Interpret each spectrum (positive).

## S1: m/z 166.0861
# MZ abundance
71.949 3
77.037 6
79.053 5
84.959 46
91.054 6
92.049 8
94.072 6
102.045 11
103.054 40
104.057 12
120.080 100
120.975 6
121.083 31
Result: [M+H]+ of C9H11NO2; probably Phenylalanine, NC(Cc1ccccc1)C(=O)O or a near isomer. Class: Carboxylic acids and derivatives. Retention 243 s.
Candidates for C9H11NO2 [M+H]+, with the chance of each: Phenylalanine, NC(Cc1ccccc1)C(=O)O 0.44; other 0.56

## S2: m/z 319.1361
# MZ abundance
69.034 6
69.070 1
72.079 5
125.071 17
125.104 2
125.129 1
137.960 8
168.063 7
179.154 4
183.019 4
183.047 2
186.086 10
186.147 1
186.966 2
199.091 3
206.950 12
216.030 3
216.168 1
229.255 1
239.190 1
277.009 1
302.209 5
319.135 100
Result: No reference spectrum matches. Formula: undetermined. Fragments with one fitting formula: 125.071 C6H9N2O+, 69.070 C5H9+, 69.034 C4H5O+. Retention 244 s.

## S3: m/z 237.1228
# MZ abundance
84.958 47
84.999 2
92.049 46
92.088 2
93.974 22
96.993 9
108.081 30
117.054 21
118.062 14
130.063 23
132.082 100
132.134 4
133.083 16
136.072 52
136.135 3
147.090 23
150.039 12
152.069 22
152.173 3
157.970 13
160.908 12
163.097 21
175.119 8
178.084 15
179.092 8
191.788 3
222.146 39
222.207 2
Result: Tentative composition C12H17N2O3+. Much of the strong signal is not assigned to this ion. Retention 246 s.

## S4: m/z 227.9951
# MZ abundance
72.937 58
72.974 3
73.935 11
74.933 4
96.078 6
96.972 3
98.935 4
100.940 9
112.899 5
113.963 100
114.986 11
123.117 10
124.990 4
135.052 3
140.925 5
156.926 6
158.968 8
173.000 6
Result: Likely inorganic or metal-containing ion. Retention 246 s.

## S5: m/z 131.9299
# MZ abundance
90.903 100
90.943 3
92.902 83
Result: Likely inorganic or metal-containing ion. This scan alone may not settle the call. Retention 247 s.

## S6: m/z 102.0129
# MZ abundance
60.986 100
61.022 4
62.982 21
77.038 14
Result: Likely inorganic or metal-containing ion. This scan alone may not settle the call. Retention 247 s.

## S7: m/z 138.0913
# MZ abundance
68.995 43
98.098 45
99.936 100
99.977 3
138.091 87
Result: Ion formula C8H12NO+; adduct and structure open. Much of the strong signal is not assigned to this ion. Retention 249 s.

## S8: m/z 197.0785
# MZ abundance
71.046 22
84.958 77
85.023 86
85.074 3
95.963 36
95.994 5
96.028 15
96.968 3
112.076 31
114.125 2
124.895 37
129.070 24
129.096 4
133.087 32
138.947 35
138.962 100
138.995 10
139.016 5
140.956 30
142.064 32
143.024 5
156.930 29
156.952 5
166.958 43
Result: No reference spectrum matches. Formula: undetermined. Retention 252 s.

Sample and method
Sample origin: Homo sapiens
MS platform: 6540 Q-TOF LC/MS
Study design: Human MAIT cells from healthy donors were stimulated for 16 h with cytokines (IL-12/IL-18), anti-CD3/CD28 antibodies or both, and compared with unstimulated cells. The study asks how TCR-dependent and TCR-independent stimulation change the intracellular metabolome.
Sample: material: MAIT cells (CD161+ TCR Va7.2+), intracellular extract; time: 16 h; treatment: IL-12/IL-18 plus anti-CD3/CD28
Project: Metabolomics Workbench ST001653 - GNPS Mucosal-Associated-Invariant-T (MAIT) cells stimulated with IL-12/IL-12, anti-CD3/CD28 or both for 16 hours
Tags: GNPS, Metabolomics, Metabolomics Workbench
